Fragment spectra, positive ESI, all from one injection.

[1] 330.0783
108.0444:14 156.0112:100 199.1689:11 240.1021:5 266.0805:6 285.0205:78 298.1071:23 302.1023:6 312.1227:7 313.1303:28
Neutral losses: C2H7N to 285.0205. By mass alone: 108.0444 C6H6NO+. RT = 3.0 min

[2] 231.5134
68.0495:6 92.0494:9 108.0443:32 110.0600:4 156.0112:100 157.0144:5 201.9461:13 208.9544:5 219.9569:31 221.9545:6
Unassigned. RT = 3.0 min

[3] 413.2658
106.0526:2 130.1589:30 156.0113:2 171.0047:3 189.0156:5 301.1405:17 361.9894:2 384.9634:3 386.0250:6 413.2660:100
Composition C24H38NaO4+; not identified further. RT = 3.0 min

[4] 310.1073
57.0702:6[C4H9+] 59.0494:7[C3H7O+] 156.0110:3 161.0964:4 238.0862:22[C15H12NO2+ (loss of C3H4O2)] 239.0898:3 282.0759:35[C16H12NO4+ (loss of C2H4)] 283.0818:3 286.9321:15 310.1061:100[C18H16NO4+ precursor]
Tentative composition C18H16NO4+. (p = 0.67). RT = 3.1 min.
Structure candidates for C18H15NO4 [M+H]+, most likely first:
ethyl 4-(1,3-dioxo-4H-isoquinolin-2-yl)benzoate, CCOC(=O)c1ccc(N2C(=O)Cc3ccccc3C2=O)cc1 0.29
not listed 0.71

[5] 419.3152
57.0702:40[C4H9+] 71.0856:86[C5H11+] 85.1011:48[C6H13+] 108.0441:2 127.1482:7[C9H19+] 149.0233:100[C8H5O3+] 150.0267:3 156.0109:3 157.9922:3 396.2208:7
C26H43O4+; most likely C26H42O4 as [M+H]+. No structure assigned. Likely class: Benzene and substituted derivatives. (p = 0.98). RT = 3.1 min.
Structure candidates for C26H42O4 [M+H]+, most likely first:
Diisononyl phthalate, CC(C)CCCCCCOC(=O)c1ccccc1C(=O)OCCCCCCC(C)C 0.30
Bis(3,5,5-trimethylhexyl) phthalate, CC(CCOC(=O)c1ccccc1C(=O)OCCC(C)CC(C)(C)C)CC(C)(C)C 0.05
bis(2,4-dimethylheptyl) benzene-1,2-dicarboxylate, CCCC(C)CC(C)COC(=O)c1ccccc1C(=O)OCC(C)CC(C)CCC 0.03
not listed 0.62

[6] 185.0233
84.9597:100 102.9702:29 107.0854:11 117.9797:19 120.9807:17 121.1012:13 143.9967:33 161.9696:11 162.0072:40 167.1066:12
Not annotated. RT = 3.1 min

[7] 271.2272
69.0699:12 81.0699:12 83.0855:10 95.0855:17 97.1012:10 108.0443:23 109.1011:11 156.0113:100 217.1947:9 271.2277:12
Composition C16H31O3+; not identified further. A better scan would help confirm this. Much of the strong signal is not assigned to this ion. RT = 3.1 min

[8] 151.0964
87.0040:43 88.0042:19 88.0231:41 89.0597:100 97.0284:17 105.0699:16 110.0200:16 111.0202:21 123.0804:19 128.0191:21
C6H15O4+; most likely C6H14O4 as [M+H]+. No structure assigned. Much of the strong signal is not assigned to this ion. RT = 3.2 min

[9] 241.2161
57.0702:46[C4H9+] 81.0699:51[C6H9+] 83.0855:35[C6H11+] 95.0856:48[C7H11+] 109.1011:35[C8H13+] 194.9436:79 199.9962:83 217.9593:100 218.0070:96 241.2161:79[C15H29O2+ precursor]
C15H29O2+; most likely C15H28O2 as [M+H]+. No structure assigned. (p = 0.79). RT = 3.2 min

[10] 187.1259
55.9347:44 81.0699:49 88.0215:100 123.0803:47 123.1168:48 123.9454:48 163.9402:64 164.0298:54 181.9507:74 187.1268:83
Tentative composition C9H19N2S+. This spectrum alone may not be enough to confirm it. Much of the strong signal is not assigned to this ion. RT = 3.2 min

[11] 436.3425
55.0541:5[C4H7+] 57.0701:11[C4H9+] 71.0856:31[C5H11+] 89.0598:5 131.0609:5 149.0231:100[C8H5O3+] 150.0274:6 167.0337:32[C8H7O4+] 395.2029:8
C26H46NO4+; most likely C26H42O4 as [M+NH4]+. No structure assigned. Likely class: Benzene and substituted derivatives. (p = 0.92). RT = 3.2 min.
Structure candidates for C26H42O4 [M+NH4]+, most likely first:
Dinonyl phthalate, CCCCCCCCCOC(=O)c1ccccc1C(=O)OCCCCCCCCC 0.11
Octyl decyl phthalate, CCCCCCCCCCOC(=O)c1ccccc1C(=O)OCCCCCCCC 0.05
1-O-heptyl 2-O-undecyl benzene-1,2-dicarboxylate, CCCCCCCCCCCOC(=O)c1ccccc1C(=O)OCCCCCCC 0.04
bis(2-ethylheptyl) benzene-1,2-dicarboxylate, CCCCCC(CC)COC(=O)c1ccccc1C(=O)OCC(CC)CCCCC 0.03
not listed 0.77

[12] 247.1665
57.0702:5[C4H9+] 81.0698:4 121.1011:3 124.0869:100[C6H10N3+] 135.1169:4 149.1324:4 174.0912:4 220.0962:9 224.9273:29 247.1678:14[C12H19N6+ precursor]
Tentative composition C12H19N6+. (p = 0.57). RT = 3.2 min

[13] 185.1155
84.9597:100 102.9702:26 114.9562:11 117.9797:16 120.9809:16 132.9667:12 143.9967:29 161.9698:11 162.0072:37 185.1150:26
Not annotated. RT = 3.2 min

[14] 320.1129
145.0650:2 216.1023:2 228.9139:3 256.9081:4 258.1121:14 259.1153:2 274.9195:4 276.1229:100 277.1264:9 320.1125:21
Tentative formulas, best first: C16H18NO6+ 0.86. The first would be C16H17NO6 as [M+H]+. If C16H18NO6+: main product ions: 276.1229 C15H18NO4+, 258.1121 C15H16NO3+. Neutral losses: CO2 to 276.1229. RT = 3.2 min

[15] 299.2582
57.0702:79[C4H9+] 69.0700:73[C5H9+] 71.0857:48[C5H11+] 81.0699:74[C6H9+] 83.0855:85[C6H11+] 89.0598:40 95.0855:100[C7H11+] 97.1012:69[C7H13+] 109.1012:59[C8H13+] 123.1169:33[C9H15+]
C18H35O3+; most likely C18H34O3 as [M+H]+. No structure assigned. Likely class: Fatty Acyls. (p = 0.81). RT = 3.2 min.
Structure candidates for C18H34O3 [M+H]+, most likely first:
9-Oxooctadecanoic acid, CCCCCCCCCC(=O)CCCCCCCC(=O)O 0.30
10-Oxooctadecanoic acid, CCCCCCCCC(=O)CCCCCCCCC(=O)O 0.05
FA 18:1+1O, CCCCCCCCC1OC1CCCCCCCC(=O)O 0.04
not listed 0.61

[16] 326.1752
58.0654:50[C3H8N+] 72.0810:12[C4H10N+] 87.0441:10[C4H7O2+] 89.0595:15 98.9842:24 133.0859:14 235.1121:13[C17H15O+ (loss of C3H9NO2)] 302.9042:15 308.1646:48[C20H22NO2+ (loss of H2O)] 326.1747:100[C20H24NO3+ precursor]
Tentative composition C20H24NO3+. (p = 0.80). RT = 3.3 min

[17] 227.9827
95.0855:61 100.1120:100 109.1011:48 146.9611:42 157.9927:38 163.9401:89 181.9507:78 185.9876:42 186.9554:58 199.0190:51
Likely iron adduct ion: FeC6H8N2O4+. A better scan would help confirm this. (p = 0.80). RT = 3.4 min

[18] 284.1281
57.0702:5[C4H9+] 71.0856:3 83.0855:4[C6H11+] 89.0597:4 95.0855:3 108.0444:6[C6H6NO+] 156.0113:23 238.0862:100[C15H12NO2+ (loss of C2H6O)] 239.0892:9 284.1280:35[C17H18NO3+ precursor]
C17H18NO3+; most likely C17H17NO3 as [M+H]+. No structure assigned. (p = 0.73). RT = 3.4 min

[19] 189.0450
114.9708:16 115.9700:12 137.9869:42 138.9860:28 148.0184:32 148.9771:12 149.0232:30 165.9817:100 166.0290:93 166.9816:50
Likely iron adduct ion: FeC6H15NO2+. (p = 0.90). RT = 3.5 min

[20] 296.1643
57.0702:9[C4H9+] 95.0854:8[C7H11+] 205.1012:9[C16H13+ (loss of C3H9NO2)] 217.1012:11[C17H13+ (loss of C2H9NO2)] 232.9281:16 235.1118:12[C17H15O+ (loss of C2H7NO)] 244.8858:16 250.9384:15 272.8810:9 296.1643:100[C19H22NO2+ precursor]
Tentative composition C19H22NO2+. (p = 0.68). RT = 3.5 min.
Structure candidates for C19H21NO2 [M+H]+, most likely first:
Cc1cccc2c1Oc1ccccc1C1(O)CCN(C)CC21 0.12
CNCCCC12OC(c3ccccc31)C(O)c1ccccc12 0.04
not listed 0.84

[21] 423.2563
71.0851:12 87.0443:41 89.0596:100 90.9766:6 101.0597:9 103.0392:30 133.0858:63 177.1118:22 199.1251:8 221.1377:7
By mass alone: 133.0858 C6H13O3+, 103.0392 C4H7O3+, 101.0597 C5H9O2+, 89.0596 C4H9O2+, 87.0443 C4H7O2+, 71.0851 C5H11+. Often a marker: 133.0858 (polyethylene glycol unit), 89.0596 (polyethylene glycol unit); isomers are possible. RT = 3.5 min

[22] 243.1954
81.0700:62[C6H9+] 83.0855:43[C6H11+] 95.0856:83[C7H11+] 97.1014:38[C7H13+] 109.1011:54[C8H13+] 113.0596:100[C6H9O2+] 196.9334:42 219.9480:78 225.9955:58 226.1806:50
C14H27O3+; most likely C14H26O3 as [M+H]+. No structure assigned. (p = 0.84). RT = 3.5 min

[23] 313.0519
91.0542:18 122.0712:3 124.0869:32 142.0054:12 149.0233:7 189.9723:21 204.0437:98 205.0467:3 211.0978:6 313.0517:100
Composition C12H14ClN4O2S+; not identified further. RT = 3.7 min

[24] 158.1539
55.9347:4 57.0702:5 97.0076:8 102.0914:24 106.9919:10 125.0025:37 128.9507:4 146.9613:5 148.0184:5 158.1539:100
Tentative composition C9H20NO+. RT = 3.7 min

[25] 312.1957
58.0654:100[C3H8N+] 91.0542:23[C7H7+] 124.0870:2 149.0233:9 204.0436:9 248.9006:3 266.9112:4 288.9279:5 294.1852:7[C20H24NO+ (loss of H2O)] 312.1957:34[C20H26NO2+ precursor]
C20H26NO2+; most likely C20H25NO2 as [M+H]+. No structure assigned. (p = 0.83). RT = 3.7 min

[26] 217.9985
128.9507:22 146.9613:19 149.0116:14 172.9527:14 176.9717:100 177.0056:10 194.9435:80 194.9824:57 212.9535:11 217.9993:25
Unassigned. RT = 3.8 min

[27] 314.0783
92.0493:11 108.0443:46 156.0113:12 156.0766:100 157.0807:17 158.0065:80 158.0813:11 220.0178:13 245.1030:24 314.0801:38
By mass alone: 158.0813 C7H12NO3+, 156.0766 C6H10N3O2+, 108.0443 C6H6NO+, 92.0493 C6H6N+. RT = 3.8 min

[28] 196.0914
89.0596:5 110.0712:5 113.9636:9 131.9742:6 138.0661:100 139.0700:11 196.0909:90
By mass alone: 110.0712 C5H8N3+. RT = 3.9 min

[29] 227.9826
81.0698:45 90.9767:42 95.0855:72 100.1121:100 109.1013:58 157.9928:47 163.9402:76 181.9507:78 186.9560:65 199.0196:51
Likely iron adduct ion: FeC6H8N2O4+. A better scan would help confirm this. (p = 0.80). RT = 4.0 min

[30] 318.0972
69.9119:2 145.0649:2 152.1428:3 272.0555:20[C14H10NO5+ (loss of C2H6O)] 272.0869:1 290.0658:100[C14H12NO6+ (loss of C2H4)] 291.0691:8
C16H16NO6+; most likely C16H15NO6 as [M+H]+. No structure assigned. (p = 0.71). RT = 4.1 min

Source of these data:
Instrument: Q Exactive
Sample metadata: method: C18 positive ESI Q Exactive Plus; run type: standard
Dataset: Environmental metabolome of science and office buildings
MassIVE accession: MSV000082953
